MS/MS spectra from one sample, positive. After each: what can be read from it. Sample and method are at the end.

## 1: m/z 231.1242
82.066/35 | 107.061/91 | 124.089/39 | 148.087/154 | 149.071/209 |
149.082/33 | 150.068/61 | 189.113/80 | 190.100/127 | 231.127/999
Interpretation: Mass differences fit C2H2O to 189.113. Small ions: 149.082 C7H9N4+, 148.087 C8H10N3+, 107.061 C6H7N2+, 82.066 C5H8N+. No confident formula. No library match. Eluted at 7.7 min.

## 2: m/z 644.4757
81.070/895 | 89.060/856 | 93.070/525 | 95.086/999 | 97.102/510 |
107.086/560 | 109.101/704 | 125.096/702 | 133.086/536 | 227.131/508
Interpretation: Small ions: 109.101 C8H13+, 107.086 C8H11+, 97.102 C7H13+, 95.086 C7H11+, 93.070 C7H9+, 89.060 C4H9O2+, 81.070 C6H9+. No confident formula. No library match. Eluted at 5.8 min.

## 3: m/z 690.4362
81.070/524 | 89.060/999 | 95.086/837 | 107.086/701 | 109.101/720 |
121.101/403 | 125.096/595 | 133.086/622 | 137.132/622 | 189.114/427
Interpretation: Small ions: 137.132 C10H17+, 109.101 C8H13+, 107.086 C8H11+, 95.086 C7H11+, 89.060 C4H9O2+, 81.070 C6H9+. No confident formula. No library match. Eluted at 5.4 min.

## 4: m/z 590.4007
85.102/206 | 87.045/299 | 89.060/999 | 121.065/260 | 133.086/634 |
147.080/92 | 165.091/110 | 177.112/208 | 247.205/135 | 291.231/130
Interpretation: Small ions: 121.065 C8H9O+, 89.060 C4H9O2+, 87.045 C4H7O2+, 85.102 C6H13+. Ranked ion formulas (unconfirmed): C29H56N3O9+ (score 0.34, explains 97%). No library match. Eluted at 5.3 min.

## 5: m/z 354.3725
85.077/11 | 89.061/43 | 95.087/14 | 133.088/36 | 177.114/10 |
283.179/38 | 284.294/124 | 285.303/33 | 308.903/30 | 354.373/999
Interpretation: Likely amylamine-C18:0, CCCCCCCCCCCCCCCCCC(=O)NCCCCC or a close isomer (C23H47NO, [M+H]+). Eluted at 6.4 min.

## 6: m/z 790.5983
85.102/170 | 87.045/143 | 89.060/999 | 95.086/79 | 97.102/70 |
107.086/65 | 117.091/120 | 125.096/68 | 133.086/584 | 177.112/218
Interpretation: Small ions: 117.091 C6H13O2+, 107.086 C8H11+, 97.102 C7H13+, 95.086 C7H11+, 89.060 C4H9O2+, 87.045 C4H7O2+, 85.102 C6H13+. No confident formula. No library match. Eluted at 5.6 min.

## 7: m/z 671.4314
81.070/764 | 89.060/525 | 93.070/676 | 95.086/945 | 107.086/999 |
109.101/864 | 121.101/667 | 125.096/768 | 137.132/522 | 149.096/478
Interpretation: Small ions: 137.132 C10H17+, 109.101 C8H13+, 107.086 C8H11+, 95.086 C7H11+, 93.070 C7H9+, 89.060 C4H9O2+, 81.070 C6H9+. Ranked ion formulas (unconfirmed): C31H63N2O13+ (score 0.10, explains 96%). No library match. Eluted at 5.4 min.

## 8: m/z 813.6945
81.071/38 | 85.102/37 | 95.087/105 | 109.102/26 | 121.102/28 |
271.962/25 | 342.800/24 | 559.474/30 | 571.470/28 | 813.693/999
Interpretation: Best ion formula, uncertain: C52H93O6+. Eluted at 7.7 min.

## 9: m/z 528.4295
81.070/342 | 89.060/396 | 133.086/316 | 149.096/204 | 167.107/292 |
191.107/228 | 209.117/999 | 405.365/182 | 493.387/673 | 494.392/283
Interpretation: Small ions: 89.060 C4H9O2+, 81.070 C6H9+. No confident formula. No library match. Eluted at 6.2 min.

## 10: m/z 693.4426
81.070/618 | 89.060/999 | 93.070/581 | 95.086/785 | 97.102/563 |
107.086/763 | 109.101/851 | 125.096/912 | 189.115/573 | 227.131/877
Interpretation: Small ions: 109.101 C8H13+, 107.086 C8H11+, 97.102 C7H13+, 95.086 C7H11+, 93.070 C7H9+, 89.060 C4H9O2+, 81.070 C6H9+. Ranked ion formulas (unconfirmed): C36H61N4O9+ (score 0.08, explains 92%). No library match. Eluted at 5.2 min.

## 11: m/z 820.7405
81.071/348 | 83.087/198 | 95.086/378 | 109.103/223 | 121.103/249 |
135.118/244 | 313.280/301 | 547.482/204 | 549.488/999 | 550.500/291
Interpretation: Composition C51H98NO6+; not identified further. Eluted at 6.6 min.

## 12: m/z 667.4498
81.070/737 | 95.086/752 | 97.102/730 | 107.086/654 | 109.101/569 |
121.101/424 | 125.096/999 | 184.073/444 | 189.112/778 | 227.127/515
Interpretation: Small ions: 109.101 C8H13+, 107.086 C8H11+, 97.102 C7H13+, 95.086 C7H11+, 81.070 C6H9+. No confident formula. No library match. Eluted at 5.6 min.

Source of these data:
Source given for the study: Bike
Mass spectrometer: Q Exactive
Study design: The design has no defined comparison groups, and sample sites are only known from plate positions.
Preparation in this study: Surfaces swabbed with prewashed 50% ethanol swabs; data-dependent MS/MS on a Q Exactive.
Sample: material: swab of bike, helmet or lock surface; setting: bike and helmet surfaces; extract: 50% ethanol swab
Dataset: Wide MS Course Human Habitat Group 1
